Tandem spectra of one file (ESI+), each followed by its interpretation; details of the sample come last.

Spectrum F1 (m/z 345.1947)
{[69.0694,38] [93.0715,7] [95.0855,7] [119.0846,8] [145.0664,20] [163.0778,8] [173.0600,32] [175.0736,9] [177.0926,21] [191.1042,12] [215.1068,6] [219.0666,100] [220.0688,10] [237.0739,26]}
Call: Probably not a sample metabolite as such: calcium adduct ion, CaC16H33O5+. Confidence 0.53. Elutes at 707 s.

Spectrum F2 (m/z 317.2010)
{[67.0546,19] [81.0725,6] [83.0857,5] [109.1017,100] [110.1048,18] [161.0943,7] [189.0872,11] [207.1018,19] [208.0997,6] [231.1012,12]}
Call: Ion formula probably C20H27O3+. The selected precursor is its M+2 isotope peak. Confidence 0.57. Elutes at 1070 s.

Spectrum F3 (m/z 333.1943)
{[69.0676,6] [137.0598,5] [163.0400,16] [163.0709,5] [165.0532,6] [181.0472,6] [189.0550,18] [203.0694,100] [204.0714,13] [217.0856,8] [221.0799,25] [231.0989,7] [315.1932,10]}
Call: Likely metal adduct ion. Confidence 0.58. Elutes at 1377 s.

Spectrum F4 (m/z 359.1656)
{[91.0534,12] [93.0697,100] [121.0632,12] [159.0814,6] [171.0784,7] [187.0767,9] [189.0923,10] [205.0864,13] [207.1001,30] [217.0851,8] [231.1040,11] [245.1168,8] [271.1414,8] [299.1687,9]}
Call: Probably not a sample metabolite as such: calcium adduct ion, CaC17H32O3Cl+. Confidence 0.51. Elutes at 844 s.

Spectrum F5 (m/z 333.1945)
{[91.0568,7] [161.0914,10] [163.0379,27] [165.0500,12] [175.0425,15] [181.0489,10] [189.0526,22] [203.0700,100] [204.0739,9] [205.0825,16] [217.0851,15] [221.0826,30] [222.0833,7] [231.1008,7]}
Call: Likely metal adduct ion. Confidence 0.58. Elutes at 1284 s.

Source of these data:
Species: Eremophila decipiens
Acquired on: micrOTOF-Q II
Preparation in this study: Leaf material extracted (weight normalised), 50% acetonitrile extract, LC-MS/MS on micrOTOF-Q II, used for feature-based molecular networking.
Run details: phylogenetic clade: h14; material: leaf extract; setting: eremean
Study: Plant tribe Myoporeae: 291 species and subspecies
